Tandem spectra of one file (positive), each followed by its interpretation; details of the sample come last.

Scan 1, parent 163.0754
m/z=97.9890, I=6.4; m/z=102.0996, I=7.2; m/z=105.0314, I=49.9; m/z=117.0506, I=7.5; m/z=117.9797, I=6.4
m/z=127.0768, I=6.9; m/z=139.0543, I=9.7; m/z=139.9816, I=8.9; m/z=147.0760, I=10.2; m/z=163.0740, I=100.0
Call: Tentative composition C10H11O2+. Eluted at 0.6 min.

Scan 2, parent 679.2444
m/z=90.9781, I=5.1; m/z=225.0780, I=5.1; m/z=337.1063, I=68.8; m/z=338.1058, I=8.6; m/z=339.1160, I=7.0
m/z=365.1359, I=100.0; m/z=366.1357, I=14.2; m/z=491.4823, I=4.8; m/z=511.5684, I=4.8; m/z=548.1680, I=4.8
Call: Tentative composition C35H35N8O5S+. This scan alone may not settle the call. Estimated probability 0.65. Eluted at 0.7 min.
Structure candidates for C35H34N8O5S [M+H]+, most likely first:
- [C-]#[N+]C(=Cc1cc2c(s1)-c1ccc(N(C)CCOC(=O)NCc3ccc(COc4nc(N)nc5nc[nH]c45)cc3)cc1C2(C)C)C(=O)OC, p=0.19
- COC(=O)C(C#N)=Cc1cc2c(s1)-c1ccc(N(C)CCOC(=O)NCc3ccc(COc4nc(N)nc5nc[nH]c45)cc3)cc1C2(C)C, p=0.08
- none of these, p=0.73

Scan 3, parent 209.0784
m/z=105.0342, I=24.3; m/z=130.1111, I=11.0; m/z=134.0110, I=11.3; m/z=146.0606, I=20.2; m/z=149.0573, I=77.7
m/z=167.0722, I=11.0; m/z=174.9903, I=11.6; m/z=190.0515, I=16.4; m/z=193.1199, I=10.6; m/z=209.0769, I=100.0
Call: Tentative composition C9H14NaO4+. Eluted at 0.8 min.

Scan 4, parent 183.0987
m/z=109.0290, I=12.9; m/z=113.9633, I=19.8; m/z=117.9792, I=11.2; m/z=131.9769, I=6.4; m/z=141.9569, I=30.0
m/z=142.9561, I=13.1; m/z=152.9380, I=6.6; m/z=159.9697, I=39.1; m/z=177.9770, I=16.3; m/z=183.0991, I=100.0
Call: Likely inorganic or metal-containing ion. This scan alone may not settle the call. Estimated probability 0.78. Eluted at 0.9 min.

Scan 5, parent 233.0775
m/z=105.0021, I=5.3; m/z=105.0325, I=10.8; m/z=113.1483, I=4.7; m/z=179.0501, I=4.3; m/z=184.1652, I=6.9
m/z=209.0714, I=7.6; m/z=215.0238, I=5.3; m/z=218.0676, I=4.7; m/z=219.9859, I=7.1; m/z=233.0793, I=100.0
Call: Tentative composition C11H14NaO4+. This ion alone may not settle the call. Eluted at 0.9 min.

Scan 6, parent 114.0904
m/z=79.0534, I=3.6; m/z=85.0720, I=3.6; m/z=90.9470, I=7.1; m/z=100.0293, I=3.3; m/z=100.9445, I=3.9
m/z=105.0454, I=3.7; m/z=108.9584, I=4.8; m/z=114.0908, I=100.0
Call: Tentative composition C6H12NO+. Eluted at 0.9 min.

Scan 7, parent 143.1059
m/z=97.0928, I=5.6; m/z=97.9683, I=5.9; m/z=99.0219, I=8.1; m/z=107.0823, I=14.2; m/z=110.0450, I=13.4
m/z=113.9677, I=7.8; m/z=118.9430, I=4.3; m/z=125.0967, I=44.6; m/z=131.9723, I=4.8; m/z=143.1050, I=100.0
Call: The ion is C8H15O2+. This scan alone may not settle the call. Eluted at 1.0 min.

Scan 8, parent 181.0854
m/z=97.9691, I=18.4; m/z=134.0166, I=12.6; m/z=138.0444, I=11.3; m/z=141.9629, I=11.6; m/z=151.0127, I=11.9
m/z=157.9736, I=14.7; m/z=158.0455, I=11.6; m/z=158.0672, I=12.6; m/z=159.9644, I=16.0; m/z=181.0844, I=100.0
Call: Tentative composition C10H13O3+. This scan alone may not settle the call. Much of the strong signal is not assigned to this ion. Eluted at 1.0 min.

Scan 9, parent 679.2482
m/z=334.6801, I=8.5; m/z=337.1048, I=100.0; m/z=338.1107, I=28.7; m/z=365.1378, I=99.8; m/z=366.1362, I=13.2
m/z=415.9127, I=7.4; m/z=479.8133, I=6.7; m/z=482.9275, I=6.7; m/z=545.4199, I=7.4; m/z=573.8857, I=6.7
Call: Tentative composition C35H35N8O5S+. This scan alone may not settle the call. Estimated probability 0.69. Eluted at 1.1 min.
Structure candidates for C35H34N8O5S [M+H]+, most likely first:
- [C-]#[N+]C(=Cc1cc2c(s1)-c1ccc(N(C)CCOC(=O)NCc3ccc(COc4nc(N)nc5nc[nH]c45)cc3)cc1C2(C)C)C(=O)OC, p=0.19
- COC(=O)C(C#N)=Cc1cc2c(s1)-c1ccc(N(C)CCOC(=O)NCc3ccc(COc4nc(N)nc5nc[nH]c45)cc3)cc1C2(C)C, p=0.10
- none of these, p=0.71

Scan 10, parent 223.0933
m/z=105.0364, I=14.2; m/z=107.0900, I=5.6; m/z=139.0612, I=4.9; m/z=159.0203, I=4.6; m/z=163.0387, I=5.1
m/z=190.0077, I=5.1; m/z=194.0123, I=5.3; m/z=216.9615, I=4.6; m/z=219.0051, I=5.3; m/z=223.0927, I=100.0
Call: Tentative composition C10H16NaO4+. This scan alone may not settle the call. Eluted at 1.3 min.

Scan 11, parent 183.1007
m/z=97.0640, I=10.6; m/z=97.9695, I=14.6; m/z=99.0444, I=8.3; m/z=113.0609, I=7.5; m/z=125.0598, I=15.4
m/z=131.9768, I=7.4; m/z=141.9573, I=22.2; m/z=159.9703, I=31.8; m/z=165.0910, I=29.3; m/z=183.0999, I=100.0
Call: Tentative composition C10H15O3+. Eluted at 1.4 min.

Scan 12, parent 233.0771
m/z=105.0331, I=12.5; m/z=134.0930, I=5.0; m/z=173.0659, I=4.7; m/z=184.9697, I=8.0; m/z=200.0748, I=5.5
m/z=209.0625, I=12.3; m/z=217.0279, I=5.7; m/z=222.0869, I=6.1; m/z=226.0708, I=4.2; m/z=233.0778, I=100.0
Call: Tentative composition C11H14NaO4+. This ion alone may not settle the call. Eluted at 1.5 min.

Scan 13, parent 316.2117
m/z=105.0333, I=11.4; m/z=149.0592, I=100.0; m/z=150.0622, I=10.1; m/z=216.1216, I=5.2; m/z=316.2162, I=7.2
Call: The ion is C16H30NO5+. This scan alone may not settle the call. Estimated probability 0.94. Eluted at 1.5 min.
Peaks:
- 105.0333: C7H5O+
- 149.0592: C9H9O2+
- 216.1216: C10H18NO4+

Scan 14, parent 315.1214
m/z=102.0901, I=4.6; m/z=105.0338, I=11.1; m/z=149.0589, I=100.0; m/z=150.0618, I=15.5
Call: [M+H]+ of C18H18O5, probably Diethylene glycol dibenzoate, O=C(OCCOCCOC(=O)c1ccccc1)c1ccccc1. This scan alone may not settle the call. Estimated probability 0.81. Eluted at 1.7 min.
Structure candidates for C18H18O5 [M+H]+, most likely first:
- Diethylene glycol dibenzoate, O=C(OCCOCCOC(=O)c1ccccc1)c1ccccc1, p=0.81
- none of these, p=0.19
Peaks:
- 105.0338: C7H5O+ benzoyl
- 149.0589: C9H9O2+ (*CCOC(=O)c1ccccc1)

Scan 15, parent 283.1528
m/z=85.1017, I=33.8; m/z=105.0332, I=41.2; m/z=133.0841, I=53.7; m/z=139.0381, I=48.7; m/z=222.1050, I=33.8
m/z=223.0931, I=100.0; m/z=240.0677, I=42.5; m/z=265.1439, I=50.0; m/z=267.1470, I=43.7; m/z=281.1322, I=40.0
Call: Small ions: 85.1017 C6H13+. Eluted at 1.7 min.

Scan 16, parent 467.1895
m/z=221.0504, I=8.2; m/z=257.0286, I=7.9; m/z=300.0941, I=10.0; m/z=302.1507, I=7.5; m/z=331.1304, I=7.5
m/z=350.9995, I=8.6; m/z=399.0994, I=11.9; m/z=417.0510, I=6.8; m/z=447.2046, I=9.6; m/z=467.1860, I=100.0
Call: Tentative composition C21H32NaO10+. This scan alone may not settle the call. Eluted at 1.8 min.

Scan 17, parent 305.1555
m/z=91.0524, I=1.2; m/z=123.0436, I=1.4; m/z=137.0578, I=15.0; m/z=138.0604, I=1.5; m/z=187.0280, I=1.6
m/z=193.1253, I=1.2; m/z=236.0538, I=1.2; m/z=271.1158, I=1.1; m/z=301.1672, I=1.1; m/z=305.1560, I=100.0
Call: [M+Na]+ of C12H26O7; probably Hexaethylene glycol, OCCOCCOCCOCCOCCOCCO or a near isomer. This ion alone may not settle the call. Estimated probability 0.70. Eluted at 1.8 min.
Peaks:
- 123.0436: C7H7O2+
- 305.1560: C12H26NaO7+ (precursor)

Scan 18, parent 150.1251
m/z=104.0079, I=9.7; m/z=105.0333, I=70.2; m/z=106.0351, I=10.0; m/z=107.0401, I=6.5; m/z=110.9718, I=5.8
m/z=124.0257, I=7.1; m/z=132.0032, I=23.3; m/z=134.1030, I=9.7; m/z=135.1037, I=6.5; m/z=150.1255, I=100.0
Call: Tentative composition C10H16N+. Eluted at 1.9 min.

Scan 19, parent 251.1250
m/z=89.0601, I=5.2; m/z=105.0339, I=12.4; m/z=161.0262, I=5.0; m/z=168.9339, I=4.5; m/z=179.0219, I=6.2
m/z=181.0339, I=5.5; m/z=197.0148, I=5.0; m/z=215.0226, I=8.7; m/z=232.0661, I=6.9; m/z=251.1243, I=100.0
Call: Tentative composition C12H20NaO4+. This scan alone may not settle the call. Eluted at 1.9 min.

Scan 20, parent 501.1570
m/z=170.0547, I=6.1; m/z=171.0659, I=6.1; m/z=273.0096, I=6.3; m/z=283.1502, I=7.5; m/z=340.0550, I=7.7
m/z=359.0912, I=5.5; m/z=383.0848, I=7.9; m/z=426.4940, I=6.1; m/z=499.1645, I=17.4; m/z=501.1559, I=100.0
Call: Tentative composition C20H30NaO13+. This scan alone may not settle the call. Eluted at 1.9 min.

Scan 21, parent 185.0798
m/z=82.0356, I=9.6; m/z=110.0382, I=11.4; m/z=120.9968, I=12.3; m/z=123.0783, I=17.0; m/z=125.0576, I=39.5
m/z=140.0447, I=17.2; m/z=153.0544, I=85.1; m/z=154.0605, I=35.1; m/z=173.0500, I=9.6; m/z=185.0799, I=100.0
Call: The ion is C9H13O4+. This scan alone may not settle the call. Eluted at 2.0 min.

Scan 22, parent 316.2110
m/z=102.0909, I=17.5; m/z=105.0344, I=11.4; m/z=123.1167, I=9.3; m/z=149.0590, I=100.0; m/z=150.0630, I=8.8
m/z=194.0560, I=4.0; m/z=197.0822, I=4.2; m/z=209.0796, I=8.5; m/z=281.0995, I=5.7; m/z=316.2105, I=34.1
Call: Ion C16H30NO5+, likely [M+H]+ of C16H29NO5; structure open. This scan alone may not settle the call. Estimated probability 0.79. Eluted at 2.0 min.
Structure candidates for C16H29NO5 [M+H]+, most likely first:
- COC(=O)CCC(=O)OCCN1C(C)(C)CC(O)CC1(C)C, p=0.15
- COC(=O)CCC(=O)OC1CC(C)(C)N(CCO)C(C)(C)C1 (in silico), p=0.04
- none of these, p=0.81
Peaks:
- 102.0909: C5H12NO+
- 123.1167: C9H15+
- 149.0590: C9H9O2+
- 316.2105: C16H30NO5+ (precursor)

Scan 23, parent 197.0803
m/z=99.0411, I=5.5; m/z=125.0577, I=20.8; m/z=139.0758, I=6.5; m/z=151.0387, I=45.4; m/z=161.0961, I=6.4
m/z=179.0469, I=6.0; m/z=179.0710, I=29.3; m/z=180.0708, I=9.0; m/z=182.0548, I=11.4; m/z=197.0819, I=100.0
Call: Ion C10H13O4+, likely [M+H]+ of C10H12O4; structure open. Estimated probability 0.81. Eluted at 2.0 min.
Peaks:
- 139.0758: C8H11O2+ (loss of C2H2O2)
- 151.0387: C8H7O3+ (loss of C2H6O)
- 179.0710: C10H11O3+ (loss of H2O)
- 197.0819: C10H13O4+ (precursor)

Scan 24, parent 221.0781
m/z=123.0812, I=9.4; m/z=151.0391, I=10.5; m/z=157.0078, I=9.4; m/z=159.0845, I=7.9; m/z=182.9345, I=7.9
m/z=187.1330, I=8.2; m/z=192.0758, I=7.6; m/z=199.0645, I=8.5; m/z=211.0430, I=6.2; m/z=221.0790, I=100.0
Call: Tentative composition C10H14NaO4+. This scan alone may not settle the call. Eluted at 2.0 min.

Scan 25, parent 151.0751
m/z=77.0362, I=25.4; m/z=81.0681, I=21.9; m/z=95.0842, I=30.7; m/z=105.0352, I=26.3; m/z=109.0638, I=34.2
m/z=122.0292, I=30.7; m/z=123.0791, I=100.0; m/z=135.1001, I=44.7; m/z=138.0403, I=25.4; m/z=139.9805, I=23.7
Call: Ion C9H11O2+, likely [M+H]+ of C9H10O2; structure open. Eluted at 2.0 min.

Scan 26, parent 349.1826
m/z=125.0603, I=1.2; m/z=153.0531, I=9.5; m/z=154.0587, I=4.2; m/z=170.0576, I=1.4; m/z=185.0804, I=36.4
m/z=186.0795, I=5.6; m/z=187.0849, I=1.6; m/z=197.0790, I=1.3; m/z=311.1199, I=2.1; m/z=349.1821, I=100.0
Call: [M+Na]+ of C14H30O8; probably heptaethylene glycol, OCCOCCOCCOCCOCCOCCOCCO or a near isomer. This ion alone may not settle the call. Estimated probability 0.80. Eluted at 2.1 min.
Peaks:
- 185.0804: C9H13O4+
- 349.1821: C14H30NaO8+ (precursor)

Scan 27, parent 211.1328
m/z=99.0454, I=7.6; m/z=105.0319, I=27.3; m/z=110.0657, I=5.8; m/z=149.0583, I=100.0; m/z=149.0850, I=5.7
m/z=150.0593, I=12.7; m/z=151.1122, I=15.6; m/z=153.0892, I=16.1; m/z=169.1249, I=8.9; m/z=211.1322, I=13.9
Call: The ion is C12H19O3+. This scan alone may not settle the call. Eluted at 2.1 min.

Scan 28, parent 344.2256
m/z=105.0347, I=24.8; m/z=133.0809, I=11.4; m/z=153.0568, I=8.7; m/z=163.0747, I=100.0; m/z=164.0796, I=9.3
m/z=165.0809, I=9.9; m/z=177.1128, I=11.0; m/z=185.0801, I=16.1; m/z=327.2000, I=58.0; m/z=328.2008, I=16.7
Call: Tentatively heptaethylene glycol, OCCOCCOCCOCCOCCOCCOCCO (C14H30O8, [M+NH4]+). This scan alone may not settle the call. Estimated probability 0.52. Eluted at 2.1 min.
Structure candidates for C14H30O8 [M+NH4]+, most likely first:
- heptaethylene glycol, OCCOCCOCCOCCOCCOCCOCCO, p=0.52
- none of these, p=0.48
Peaks:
- 163.0747: C10H11O2+
- 177.1128: C8H17O4+
- 185.0801: C9H13O4+
- 327.2000: C14H31O8+ (loss of NH3)

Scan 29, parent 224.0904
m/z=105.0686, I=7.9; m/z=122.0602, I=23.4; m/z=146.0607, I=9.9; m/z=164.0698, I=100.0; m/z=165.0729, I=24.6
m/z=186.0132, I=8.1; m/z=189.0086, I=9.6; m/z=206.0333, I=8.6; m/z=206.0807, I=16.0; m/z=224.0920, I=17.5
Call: Ion C11H14NO4+, likely [M+H]+ of C11H13NO4; structure open. This scan alone may not settle the call. Estimated probability 0.88. Eluted at 2.1 min.
Structure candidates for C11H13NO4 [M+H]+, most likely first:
- 3-(3-acetamido-4-hydroxyphenyl)propanoic acid, CC(=O)Nc1cc(CCC(=O)O)ccc1O, p=0.21
- none of these, p=0.79
Peaks:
- 122.0602: C7H8NO+
- 146.0607: C9H8NO+ (loss of C2H6O3)
- 164.0698: C9H10NO2+ (loss of C2H4O2)
- 206.0807: C11H12NO3+ (loss of H2O)
- 224.0920: C11H14NO4+ (precursor)

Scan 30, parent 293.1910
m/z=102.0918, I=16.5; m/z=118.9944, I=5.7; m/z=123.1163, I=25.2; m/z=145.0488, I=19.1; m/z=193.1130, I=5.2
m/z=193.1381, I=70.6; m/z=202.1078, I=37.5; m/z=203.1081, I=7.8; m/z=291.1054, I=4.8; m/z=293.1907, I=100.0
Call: Small ions: 123.1163 C9H15+, 102.0918 C5H12NO+. Eluted at 2.1 min.

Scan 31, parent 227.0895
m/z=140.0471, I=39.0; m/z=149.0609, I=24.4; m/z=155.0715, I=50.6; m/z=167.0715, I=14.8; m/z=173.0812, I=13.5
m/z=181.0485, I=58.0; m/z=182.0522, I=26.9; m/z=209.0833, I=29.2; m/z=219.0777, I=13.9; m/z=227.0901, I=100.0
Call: Tentative composition C9H16NaO5+. This ion alone may not settle the call. Eluted at 2.2 min.

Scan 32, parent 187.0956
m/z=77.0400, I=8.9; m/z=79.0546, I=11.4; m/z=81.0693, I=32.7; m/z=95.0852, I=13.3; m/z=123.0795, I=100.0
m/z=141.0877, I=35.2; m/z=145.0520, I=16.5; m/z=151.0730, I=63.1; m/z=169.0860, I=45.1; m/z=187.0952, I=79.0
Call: Ion C9H15O4+, likely [M+H]+ of C9H14O4; structure open. This scan alone may not settle the call. Estimated probability 0.90. Eluted at 2.2 min.
Peaks:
- 79.0546: C6H7+
- 81.0693: C6H9+
- 95.0852: C7H11+ (loss of C2H4O4)
- 123.0795: C8H11O+ (loss of CH2O2 + H2O)
- 169.0860: C9H13O3+ (loss of H2O)
- 187.0952: C9H15O4+ (precursor)

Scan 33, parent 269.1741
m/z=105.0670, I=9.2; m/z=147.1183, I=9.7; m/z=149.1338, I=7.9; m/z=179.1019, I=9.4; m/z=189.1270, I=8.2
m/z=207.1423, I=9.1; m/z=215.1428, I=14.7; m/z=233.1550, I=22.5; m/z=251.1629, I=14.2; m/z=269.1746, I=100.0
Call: The ion is C15H25O4+. Eluted at 2.2 min.

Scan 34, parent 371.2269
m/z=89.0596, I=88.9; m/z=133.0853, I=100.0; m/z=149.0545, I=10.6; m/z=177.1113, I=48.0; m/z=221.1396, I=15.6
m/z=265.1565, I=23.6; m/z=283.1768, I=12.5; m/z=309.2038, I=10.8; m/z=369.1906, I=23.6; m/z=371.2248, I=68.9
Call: The ion is C16H35O9+. This scan alone may not settle the call. Estimated probability 0.95. Eluted at 2.3 min.
Peaks:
- 89.0596: C4H9O2+
- 133.0853: C6H13O3+
- 177.1113: C8H17O4+
- 371.2248: C16H35O9+ (precursor)

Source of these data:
Organism or sample type: Homo sapiens
MS platform: maXis
Material: feces
Project: Danone fermentation study
Accession: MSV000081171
